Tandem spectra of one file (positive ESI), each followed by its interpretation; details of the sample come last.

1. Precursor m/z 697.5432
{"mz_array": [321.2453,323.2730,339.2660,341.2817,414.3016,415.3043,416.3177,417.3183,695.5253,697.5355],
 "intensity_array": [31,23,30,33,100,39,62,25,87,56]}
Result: No confident formula. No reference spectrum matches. tR 8.6 min.

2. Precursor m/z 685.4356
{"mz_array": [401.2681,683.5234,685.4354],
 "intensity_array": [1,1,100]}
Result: The ion is C42H63NaO4P+. Another ion of the same compound would help confirm this. tR 7.9 min.

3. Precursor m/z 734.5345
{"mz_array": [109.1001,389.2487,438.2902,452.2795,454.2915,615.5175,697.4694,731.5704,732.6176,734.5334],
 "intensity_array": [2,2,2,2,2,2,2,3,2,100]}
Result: Ion formula probably C44H73NNaO6+. A better scan would help confirm this. tR 9.1 min.

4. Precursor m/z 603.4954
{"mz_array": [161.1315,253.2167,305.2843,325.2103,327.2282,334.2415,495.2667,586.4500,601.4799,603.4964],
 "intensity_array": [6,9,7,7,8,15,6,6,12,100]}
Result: No confident formula. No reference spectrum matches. tR 8.4 min.

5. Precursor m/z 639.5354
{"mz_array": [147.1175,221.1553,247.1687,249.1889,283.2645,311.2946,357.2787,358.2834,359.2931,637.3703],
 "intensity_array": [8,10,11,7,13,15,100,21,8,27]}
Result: Ion formula probably C42H71O4+. tR 7.8 min.

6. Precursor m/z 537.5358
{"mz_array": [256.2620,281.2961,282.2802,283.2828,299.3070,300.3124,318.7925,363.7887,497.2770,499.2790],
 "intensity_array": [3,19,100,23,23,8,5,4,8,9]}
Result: [M+H]+ of C34H68N2O2; a weak lead is N-[2-(hexadecanoylamino)ethyl]hexadecanamide, CCCCCCCCCCCCCCCC(=O)NCCNC(=O)CCCCCCCCCCCCCCC or something close to it. Class: Fatty Acyls. A better scan would help confirm this. Estimated probability 0.60. tR 8.5 min.
Candidates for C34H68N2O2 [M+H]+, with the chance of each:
  N-[2-(hexadecanoylamino)ethyl]hexadecanamide, CCCCCCCCCCCCCCCC(=O)NCCNC(=O)CCCCCCCCCCCCCCC, p=60%
  not listed, p=40%
Peaks:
  281.2961: C18H37N2+
  282.2802: C18H36NO+
  299.3070: C18H39N2O+

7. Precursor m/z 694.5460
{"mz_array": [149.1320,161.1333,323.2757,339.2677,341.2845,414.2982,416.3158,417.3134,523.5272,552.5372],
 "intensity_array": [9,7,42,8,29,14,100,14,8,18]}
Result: Ion formula probably C44H72NO5+. A better scan would help confirm this. tR 8.5 min.

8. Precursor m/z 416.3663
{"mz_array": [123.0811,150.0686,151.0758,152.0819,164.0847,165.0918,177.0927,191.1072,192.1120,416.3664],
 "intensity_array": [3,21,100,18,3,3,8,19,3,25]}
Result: Candidate ion formulas, none certain: C24H51NO2P+ (score 0.12, explains 68%). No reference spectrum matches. tR 9.1 min.

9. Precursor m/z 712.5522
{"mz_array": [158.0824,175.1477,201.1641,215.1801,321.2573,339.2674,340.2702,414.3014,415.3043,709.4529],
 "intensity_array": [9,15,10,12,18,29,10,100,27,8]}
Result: [M+H]+ of C44H73NO6; a weak lead is CCCCCC=CCC=CCCCCCCCC(=O)OC1CCC2(C)C(CCC3C2CC(O)C2(C)C(C(C)CCC(=O)NCC(=O)O)CCC32)C1 or something close to it. Class: Steroids and steroid derivatives. A better scan would help confirm this. Estimated probability 0.51. tR 8.5 min.
Candidates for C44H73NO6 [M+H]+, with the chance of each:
  CCCCCC=CCC=CCCCCCCCC(=O)OC1CCC2(C)C(CCC3C2CC(O)C2(C)C(C(C)CCC(=O)NCC(=O)O)CCC32)C1, p=35%
  CCCCCC=CCC=CCCCCCCCC(=O)OC1CCC2(C)C(C1)CC(O)C1C2CCC2(C)C(C(C)CCC(=O)NCC(=O)O)CCC12 (in silico), p=3%
  not listed, p=62%
Peaks:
  158.0824: C7H12NO3+
  201.1641: C15H21+
  215.1801: C16H23+
  414.3014: C26H40NO3+

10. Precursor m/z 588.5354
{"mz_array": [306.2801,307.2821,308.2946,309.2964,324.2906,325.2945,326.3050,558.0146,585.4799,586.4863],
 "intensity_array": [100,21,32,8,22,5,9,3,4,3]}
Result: Ion C38H70NO3+, likely [M+H]+ of C38H69NO3; structure open. A better scan would help confirm this. Estimated probability 0.78. tR 8.3 min.
Candidates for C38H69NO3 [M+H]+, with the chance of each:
  CCCCCC=CCC=CCCCCCCCC(=O)NCCOC(=O)CCCCCCCC=CCCCCCCCC (in silico), p=10%
  not listed, p=90%
Peaks:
  306.2801: C20H36NO+
  324.2906: C20H38NO2+

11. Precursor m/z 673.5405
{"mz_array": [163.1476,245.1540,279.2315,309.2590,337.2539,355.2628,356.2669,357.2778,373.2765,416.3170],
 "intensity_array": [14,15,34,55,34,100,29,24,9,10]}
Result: The ion is C42H73O6+. A better scan would help confirm this. tR 8.3 min.

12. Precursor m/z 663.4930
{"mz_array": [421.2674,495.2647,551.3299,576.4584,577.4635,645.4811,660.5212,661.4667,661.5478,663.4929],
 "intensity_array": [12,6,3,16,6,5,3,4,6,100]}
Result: The ion is C36H68N2NaO7+. A better scan would help confirm this. tR 9.0 min.

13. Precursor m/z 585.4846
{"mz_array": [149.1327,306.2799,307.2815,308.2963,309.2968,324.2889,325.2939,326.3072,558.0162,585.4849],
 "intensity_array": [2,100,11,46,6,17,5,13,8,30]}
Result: Ion formula probably C36H66NaO4+. Another ion of the same compound would help confirm this. Much of the strong signal is not assigned to this ion. tR 8.2 min.

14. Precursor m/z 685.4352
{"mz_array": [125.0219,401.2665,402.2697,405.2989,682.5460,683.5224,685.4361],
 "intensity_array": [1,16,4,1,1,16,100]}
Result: Ion formula probably C42H63NaO4P+. Another ion of the same compound would help confirm this. tR 7.7 min.

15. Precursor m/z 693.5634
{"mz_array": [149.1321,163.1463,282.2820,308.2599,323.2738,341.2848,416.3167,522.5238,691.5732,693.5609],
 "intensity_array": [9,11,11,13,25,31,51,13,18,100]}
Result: No confident formula. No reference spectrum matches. tR 8.4 min.

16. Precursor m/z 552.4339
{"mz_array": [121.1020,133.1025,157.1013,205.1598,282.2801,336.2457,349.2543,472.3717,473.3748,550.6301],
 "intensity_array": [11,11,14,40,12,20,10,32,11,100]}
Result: Low-mass fragments fit 157.1013 C12H13+, 133.1025 C10H13+, 121.1020 C9H13+. No confident formula. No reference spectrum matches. tR 9.1 min.

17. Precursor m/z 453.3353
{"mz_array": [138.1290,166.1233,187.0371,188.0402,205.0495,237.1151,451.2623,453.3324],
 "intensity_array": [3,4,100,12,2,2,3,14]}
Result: Ion formula probably C28H46NaO3+. Estimated probability 0.58. tR 8.8 min.
Candidates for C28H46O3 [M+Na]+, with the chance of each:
  Cc1c(O)cc2c(c1C=O)OC(C)(CCCC(C)CCCC(C)CCCC(C)C)CC2, p=11%
  Cc1cc(O)c(C=O)c2c1OC(C)(CCCC(C)CCCC(C)CCCC(C)C)CC2, p=10%
  CC(=O)c1c(O)ccc2c1OC(C)(CCCC(C)CCCC(C)CCCC(C)C)CC2, p=6%
  CC(=O)c1cc2c(cc1O)OC(C)(CCCC(C)CCCC(C)CCCC(C)C)CC2, p=4%
  not listed, p=69%
Peaks:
  187.0371: C9H8NaO3+
  453.3324: C28H46NaO3+ (precursor)

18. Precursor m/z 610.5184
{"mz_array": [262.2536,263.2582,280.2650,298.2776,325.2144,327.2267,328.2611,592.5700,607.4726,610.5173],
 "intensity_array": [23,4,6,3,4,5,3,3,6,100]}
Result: Ion C38H69NNaO3+, likely [M+Na]+ of C38H69NO3; structure open. Another ion of the same compound would help confirm this. Estimated probability 0.78. tR 8.2 min.
Peaks:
  262.2536: C18H32N+
  280.2650: C18H34NO+
  325.2144: C20H30NaO2+
  328.2611: C20H35NNaO+
  610.5173: C38H69NNaO3+ (precursor)

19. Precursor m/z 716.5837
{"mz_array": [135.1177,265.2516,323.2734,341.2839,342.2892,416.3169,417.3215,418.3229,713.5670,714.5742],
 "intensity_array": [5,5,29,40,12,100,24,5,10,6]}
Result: Ion C44H78NO6+, likely [M+H]+ of C44H77NO6; structure open. Class: Steroids and steroid derivatives. Estimated probability 0.88. tR 8.7 min.
Candidates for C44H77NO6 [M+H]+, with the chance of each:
  CCCCCCC(O)CCCCCCCCCCC(=O)OC1CCC2(C)C(CCC3C2CCC2(C)C(C(C)CCC(=O)NCC(=O)O)CCC32)C1 (in silico), p=17%
  not listed, p=83%
Peaks:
  135.1177: C10H15+
  323.2734: C24H35+
  341.2839: C24H37O+
  416.3169: C26H42NO3+

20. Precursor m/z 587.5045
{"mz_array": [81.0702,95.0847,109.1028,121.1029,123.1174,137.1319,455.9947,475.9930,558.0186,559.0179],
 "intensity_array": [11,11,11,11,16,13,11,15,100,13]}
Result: Ion formula probably C38H67O4+. Much of the strong signal is not assigned to this ion. tR 9.0 min.

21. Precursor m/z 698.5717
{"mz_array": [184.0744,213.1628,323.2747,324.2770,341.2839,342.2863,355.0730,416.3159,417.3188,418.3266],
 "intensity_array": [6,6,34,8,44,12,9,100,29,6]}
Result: Ion formula probably C44H76NO5+. A better scan would help confirm this. tR 8.2 min.

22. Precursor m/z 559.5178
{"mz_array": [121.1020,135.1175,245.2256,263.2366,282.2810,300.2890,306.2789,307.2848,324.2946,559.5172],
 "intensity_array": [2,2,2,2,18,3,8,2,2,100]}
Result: [M+Na]+ of C34H68N2O2; a weak lead is N-[2-(hexadecanoylamino)ethyl]hexadecanamide, CCCCCCCCCCCCCCCC(=O)NCCNC(=O)CCCCCCCCCCCCCCC or something close to it. Class: Fatty Acyls. Another ion of the same compound would help confirm this. Estimated probability 0.62. tR 8.0 min.
Peaks:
  121.1020: C9H13+
  135.1175: C10H15+
  263.2366: C16H32NaO+
  282.2810: C18H36NO+
  306.2789: C18H37NNaO+
  559.5172: C34H68N2NaO2+ (precursor)

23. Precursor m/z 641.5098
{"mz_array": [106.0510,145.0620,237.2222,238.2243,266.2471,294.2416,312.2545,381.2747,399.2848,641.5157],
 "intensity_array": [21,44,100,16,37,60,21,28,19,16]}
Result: Ion C36H69N2O7+, likely [M+H]+ of C36H68N2O7; structure open. Class: Carboxylic acids and derivatives. Estimated probability 0.98. tR 9.0 min.
Candidates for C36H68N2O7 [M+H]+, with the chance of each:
  Topostin D (D640), CCCCCCCCCCCCCC(CC(=O)NCC(=O)NC(CO)C(=O)O)OC(=O)CCCCCCCCCCCC(C)C, p=21%
  CC(C)CCCCCCCCCCCC(=O)OC(CCCCCCCCCCC(C)C)CC(=O)NCC(=O)NC(CO)C(=O)O, p=20%
  NAGlySer 15:0/16:0, CCCCCCCCCCCCCCC(=O)OC(CCCCCCCC)CCCCCCC(=O)NCC(=O)NC(CO)C(=O)O, p=13%
  not listed, p=46%
Peaks:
  106.0510: C3H8NO3+
  145.0620: C5H9N2O3+
  237.2222: C16H29O+
  312.2545: C18H34NO3+
  641.5157: C36H69N2O7+ (precursor)

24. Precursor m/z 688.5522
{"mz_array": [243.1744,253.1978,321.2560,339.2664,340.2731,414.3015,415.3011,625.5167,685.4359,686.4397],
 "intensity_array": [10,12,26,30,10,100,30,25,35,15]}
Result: The ion is C42H74NO6+. tR 8.9 min.

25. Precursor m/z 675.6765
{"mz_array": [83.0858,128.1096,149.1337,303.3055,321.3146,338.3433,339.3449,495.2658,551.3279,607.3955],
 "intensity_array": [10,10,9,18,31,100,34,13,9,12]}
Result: Tentatively the lipid FA 22:1 amide (C22H43NO, [2M+H]+). Another ion of the same compound would help confirm this. Estimated probability 0.74. tR 7.9 min.
Peaks:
  83.0858: C6H11+
  149.1337: C11H17+
  303.3055: C22H39+
  338.3433: C22H44NO+

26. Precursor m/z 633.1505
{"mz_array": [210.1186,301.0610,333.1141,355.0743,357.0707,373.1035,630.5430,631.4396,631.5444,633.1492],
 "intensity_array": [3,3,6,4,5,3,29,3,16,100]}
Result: Likely siloxane background ion. A better scan would help confirm this. Estimated probability 0.93. tR 7.7 min.

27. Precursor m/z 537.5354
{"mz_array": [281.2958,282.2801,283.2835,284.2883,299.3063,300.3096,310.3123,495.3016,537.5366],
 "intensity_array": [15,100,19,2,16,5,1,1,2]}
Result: [M+H]+ of C34H68N2O2; a weak lead is N-[2-(hexadecanoylamino)ethyl]hexadecanamide, CCCCCCCCCCCCCCCC(=O)NCCNC(=O)CCCCCCCCCCCCCCC or something close to it. Class: Fatty Acyls. Estimated probability 0.68. tR 8.0 min.
Candidates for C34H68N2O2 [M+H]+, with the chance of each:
  N-[2-(hexadecanoylamino)ethyl]hexadecanamide, CCCCCCCCCCCCCCCC(=O)NCCNC(=O)CCCCCCCCCCCCCCC, p=68%
  not listed, p=32%
Peaks:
  281.2958: C18H37N2+
  282.2801: C18H36NO+
  299.3063: C18H39N2O+
  537.5366: C34H69N2O2+ (precursor)

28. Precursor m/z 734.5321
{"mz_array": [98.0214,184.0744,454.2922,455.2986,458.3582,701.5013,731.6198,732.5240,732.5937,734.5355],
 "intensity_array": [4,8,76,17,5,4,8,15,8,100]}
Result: Ion formula probably C44H73NNaO6+. A better scan would help confirm this. tR 8.5 min.

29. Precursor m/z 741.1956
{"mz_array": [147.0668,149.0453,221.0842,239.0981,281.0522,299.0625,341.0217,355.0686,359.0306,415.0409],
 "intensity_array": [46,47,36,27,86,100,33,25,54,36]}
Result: Low-mass fragments fit 149.0453 C5H9O5+. No confident formula. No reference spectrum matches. tR 8.8 min.

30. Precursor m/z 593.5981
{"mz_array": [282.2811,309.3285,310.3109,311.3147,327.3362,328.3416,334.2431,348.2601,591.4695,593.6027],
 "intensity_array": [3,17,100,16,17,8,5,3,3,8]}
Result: [M+H]+ of C38H76N2O2; a weak lead is CCCCCCCCCCCCCCCCCC(=O)NCCNC(=O)CCCCCCCCCCCCCCCCC or something close to it. A better scan would help confirm this. Estimated probability 0.69. tR 8.0 min.
Candidates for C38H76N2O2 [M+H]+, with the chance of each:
  CCCCCCCCCCCCCCCCCC(=O)NCCNC(=O)CCCCCCCCCCCCCCCCC, p=69%
  N-(2-aminoethyl)-N-octadecanoyloctadecanamide, CCCCCCCCCCCCCCCCCC(=O)N(CCN)C(=O)CCCCCCCCCCCCCCCCC, p=4%
  not listed, p=27%
Peaks:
  309.3285: C20H41N2+
  310.3109: C20H40NO+
  593.6027: C38H77N2O2+ (precursor)
